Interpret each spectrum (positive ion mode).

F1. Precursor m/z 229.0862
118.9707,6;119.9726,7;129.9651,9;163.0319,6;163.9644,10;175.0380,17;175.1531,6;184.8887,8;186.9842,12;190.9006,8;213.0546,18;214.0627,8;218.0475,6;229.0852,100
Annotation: Ion formula probably C14H13O3+. Eluted at 788 s.

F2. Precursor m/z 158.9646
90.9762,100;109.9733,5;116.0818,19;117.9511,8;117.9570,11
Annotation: Probably not a sample metabolite as such: salt cluster ion, C2H2O4Na3+. A better scan would help confirm this. Confidence 0.95. Eluted at 805 s.

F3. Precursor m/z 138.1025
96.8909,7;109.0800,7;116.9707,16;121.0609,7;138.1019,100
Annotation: Ion formula probably C7H12N3+. Eluted at 792 s.

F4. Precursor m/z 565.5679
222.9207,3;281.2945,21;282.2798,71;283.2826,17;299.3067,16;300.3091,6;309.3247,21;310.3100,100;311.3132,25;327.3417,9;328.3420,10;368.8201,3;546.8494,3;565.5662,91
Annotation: [M+H]+ of C36H72N2O2; probably N-[2-(hexadecanoylamino)ethyl]octadecanamide, CCCCCCCCCCCCCCCCCC(=O)NCCNC(=O)CCCCCCCCCCCCCCC or a near isomer. Confidence 0.71. Eluted at 785 s.
Chance of each structure for C36H72N2O2 [M+H]+: N-[2-(hexadecanoylamino)ethyl]octadecanamide, CCCCCCCCCCCCCCCCCC(=O)NCCNC(=O)CCCCCCCCCCCCCCC 0.71; other 0.29
Annotated peaks: 281.2945 C18H37N2+; 282.2798 C18H36NO+; 299.3067 C18H39N2O+; 309.3247 C20H41N2+; 310.3100 C20H40NO+; 565.5662 precursor

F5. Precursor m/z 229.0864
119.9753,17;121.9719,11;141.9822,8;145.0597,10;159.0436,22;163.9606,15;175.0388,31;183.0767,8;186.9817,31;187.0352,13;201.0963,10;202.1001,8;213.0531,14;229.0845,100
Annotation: The ion is C14H13O3+. Eluted at 789 s.

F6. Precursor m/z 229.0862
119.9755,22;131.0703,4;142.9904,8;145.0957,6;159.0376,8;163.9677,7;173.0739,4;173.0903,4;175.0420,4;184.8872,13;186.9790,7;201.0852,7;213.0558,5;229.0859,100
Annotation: The ion is C14H13O3+. A better scan would help confirm this. Eluted at 791 s.

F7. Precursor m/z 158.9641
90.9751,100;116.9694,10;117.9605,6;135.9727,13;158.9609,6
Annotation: Reads as inorganic or metal-containing ion. Confidence 0.80. Eluted at 799 s.

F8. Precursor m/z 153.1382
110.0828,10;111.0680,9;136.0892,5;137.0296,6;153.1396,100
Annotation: Ion formula probably C9H17N2+. Eluted at 781 s.

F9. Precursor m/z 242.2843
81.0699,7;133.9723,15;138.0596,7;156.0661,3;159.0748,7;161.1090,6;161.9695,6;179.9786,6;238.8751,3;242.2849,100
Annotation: Ion formula probably C16H36N+. Eluted at 782 s.

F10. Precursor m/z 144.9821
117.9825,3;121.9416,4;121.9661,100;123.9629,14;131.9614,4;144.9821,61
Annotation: Reads as inorganic or metal-containing ion. Confidence 0.80. Eluted at 782 s.

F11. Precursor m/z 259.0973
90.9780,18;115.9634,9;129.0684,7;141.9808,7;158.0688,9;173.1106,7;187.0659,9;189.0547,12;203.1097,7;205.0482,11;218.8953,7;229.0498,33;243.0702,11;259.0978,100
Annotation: Ion formula probably C15H15O4+. Eluted at 781 s.

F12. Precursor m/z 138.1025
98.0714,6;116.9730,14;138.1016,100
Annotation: Ion formula probably C7H12N3+. A better scan would help confirm this. Eluted at 804 s.

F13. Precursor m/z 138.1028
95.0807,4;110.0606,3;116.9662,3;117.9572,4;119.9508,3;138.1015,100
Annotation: Ion formula probably C7H12N3+. Eluted at 811 s.

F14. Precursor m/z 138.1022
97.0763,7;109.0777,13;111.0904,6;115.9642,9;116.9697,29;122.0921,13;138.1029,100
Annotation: Ion formula probably C7H12N3+. A better scan would help confirm this. Eluted at 802 s.

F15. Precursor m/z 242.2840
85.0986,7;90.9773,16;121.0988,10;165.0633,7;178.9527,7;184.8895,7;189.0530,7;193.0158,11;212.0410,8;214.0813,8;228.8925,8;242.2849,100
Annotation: Ion formula probably C16H36N+. Eluted at 812 s.

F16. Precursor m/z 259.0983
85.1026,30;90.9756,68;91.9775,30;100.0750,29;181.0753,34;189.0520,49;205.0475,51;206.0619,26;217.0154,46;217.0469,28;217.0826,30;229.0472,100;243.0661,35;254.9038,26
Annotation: Unknown. Eluted at 783 s.

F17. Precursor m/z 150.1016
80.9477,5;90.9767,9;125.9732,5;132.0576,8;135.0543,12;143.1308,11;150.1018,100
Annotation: Ion formula probably C8H12N3+. A better scan would help confirm this. Eluted at 799 s.

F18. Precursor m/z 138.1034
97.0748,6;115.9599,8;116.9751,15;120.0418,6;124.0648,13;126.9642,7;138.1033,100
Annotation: Ion formula probably C7H12N3+. A better scan would help confirm this. Eluted at 808 s.

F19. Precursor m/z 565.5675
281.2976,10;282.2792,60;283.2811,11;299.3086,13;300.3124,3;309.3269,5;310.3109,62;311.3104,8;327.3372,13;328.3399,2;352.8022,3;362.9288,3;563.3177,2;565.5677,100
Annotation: [M+H]+ of C36H72N2O2; probably N-[2-(hexadecanoylamino)ethyl]octadecanamide, CCCCCCCCCCCCCCCCCC(=O)NCCNC(=O)CCCCCCCCCCCCCCC or a near isomer. Confidence 0.72. Eluted at 788 s.
Chance of each structure for C36H72N2O2 [M+H]+: N-[2-(hexadecanoylamino)ethyl]octadecanamide, CCCCCCCCCCCCCCCCCC(=O)NCCNC(=O)CCCCCCCCCCCCCCC 0.72; other 0.28
Annotated peaks: 281.2976 C18H37N2+; 282.2792 C18H36NO+; 299.3086 C18H39N2O+; 309.3269 C20H41N2+; 310.3109 C20H40NO+; 327.3372 C20H43N2O+; 565.5677 precursor

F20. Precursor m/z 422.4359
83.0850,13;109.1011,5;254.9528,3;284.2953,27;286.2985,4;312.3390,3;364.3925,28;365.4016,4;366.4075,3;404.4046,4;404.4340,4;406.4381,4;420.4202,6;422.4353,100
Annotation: Ion formula probably C28H56NO+. Confidence 0.74. Eluted at 783 s.
Annotated peaks: 83.0850 C6H11+; 109.1011 C8H13+; 284.2953 C18H38NO+; 364.3925 C25H50N+ loss of C3H6O; 366.4075 C25H52N+ loss of C3H4O; 422.4353 precursor

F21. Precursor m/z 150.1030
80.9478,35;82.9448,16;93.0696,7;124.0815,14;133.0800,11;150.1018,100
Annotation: Ion formula probably C8H12N3+. A better scan would help confirm this. Eluted at 805 s.

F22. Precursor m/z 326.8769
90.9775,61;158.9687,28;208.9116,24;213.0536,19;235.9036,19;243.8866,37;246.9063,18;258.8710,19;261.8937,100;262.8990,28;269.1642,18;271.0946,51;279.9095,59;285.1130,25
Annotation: Reads as inorganic or metal-containing ion. A better scan would help confirm this. Confidence 0.71. Eluted at 811 s.

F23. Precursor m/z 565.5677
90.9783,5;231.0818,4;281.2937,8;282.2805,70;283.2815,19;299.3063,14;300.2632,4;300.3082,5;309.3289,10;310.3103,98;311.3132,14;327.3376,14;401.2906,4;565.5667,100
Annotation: [M+H]+ of C36H72N2O2; probably N-[2-(hexadecanoylamino)ethyl]octadecanamide, CCCCCCCCCCCCCCCCCC(=O)NCCNC(=O)CCCCCCCCCCCCCCC or a near isomer. Confidence 0.71. Eluted at 786 s.
Chance of each structure for C36H72N2O2 [M+H]+: N-[2-(hexadecanoylamino)ethyl]octadecanamide, CCCCCCCCCCCCCCCCCC(=O)NCCNC(=O)CCCCCCCCCCCCCCC 0.71; other 0.29
Annotated peaks: 281.2937 C18H37N2+; 282.2805 C18H36NO+; 299.3063 C18H39N2O+; 309.3289 C20H41N2+; 310.3103 C20H40NO+; 327.3376 C20H43N2O+; 565.5667 precursor

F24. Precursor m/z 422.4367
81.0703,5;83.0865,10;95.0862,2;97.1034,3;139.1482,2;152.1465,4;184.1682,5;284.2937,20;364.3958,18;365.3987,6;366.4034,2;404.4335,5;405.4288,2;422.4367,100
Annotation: Ion formula probably C28H56NO+. Confidence 0.64. Eluted at 784 s.
Annotated peaks: 81.0703 C6H9+; 83.0865 C6H11+; 95.0862 C7H11+; 139.1482 C10H19+; 284.2937 C18H38NO+; 364.3958 C25H50N+ loss of C3H6O; 422.4367 precursor

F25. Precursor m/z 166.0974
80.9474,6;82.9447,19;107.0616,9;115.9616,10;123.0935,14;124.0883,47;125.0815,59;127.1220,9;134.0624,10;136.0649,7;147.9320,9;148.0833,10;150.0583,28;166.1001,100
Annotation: Mass differences fit C2H2O to 124.0883. Eluted at 807 s.

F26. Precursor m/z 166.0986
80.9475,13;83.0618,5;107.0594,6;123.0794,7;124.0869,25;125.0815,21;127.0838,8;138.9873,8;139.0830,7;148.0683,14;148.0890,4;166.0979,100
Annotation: Ion formula probably C8H12N3O+. A better scan would help confirm this. Eluted at 801 s.

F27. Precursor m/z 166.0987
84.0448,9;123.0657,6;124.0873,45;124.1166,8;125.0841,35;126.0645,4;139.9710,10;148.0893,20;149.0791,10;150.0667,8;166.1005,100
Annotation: Mass differences fit H2O to 148.0893, C2H2O to 124.0873. By mass alone: 84.0448 C4H6NO+. Commonly read as 84.0448 (glutamate or glutamine fragment), though other structures fit. Eluted at 792 s.

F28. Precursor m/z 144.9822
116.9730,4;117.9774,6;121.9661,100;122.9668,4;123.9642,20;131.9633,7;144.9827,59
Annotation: Reads as inorganic or metal-containing ion. Confidence 0.80. Eluted at 784 s.

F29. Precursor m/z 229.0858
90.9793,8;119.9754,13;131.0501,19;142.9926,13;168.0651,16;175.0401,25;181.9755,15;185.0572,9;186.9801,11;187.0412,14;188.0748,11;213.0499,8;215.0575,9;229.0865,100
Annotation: The ion is C14H13O3+. Eluted at 790 s.

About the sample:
Species: Citrus sinensis
Mass spectrometer: maXis 4G
Study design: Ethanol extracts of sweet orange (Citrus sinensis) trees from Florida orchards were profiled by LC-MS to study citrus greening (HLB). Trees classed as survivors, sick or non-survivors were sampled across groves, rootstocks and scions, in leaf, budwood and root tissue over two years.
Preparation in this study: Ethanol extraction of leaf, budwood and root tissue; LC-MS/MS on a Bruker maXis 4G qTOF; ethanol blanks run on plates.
Sample: extract: ethanol; material: Budwood; disease rating: 2.5; setting: orchard grove; strain: Valencia scion; genotype: rootstock Swingle
Study: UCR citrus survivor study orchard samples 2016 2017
Keywords: citrus, HLB, greening, leaf, orange, orchard
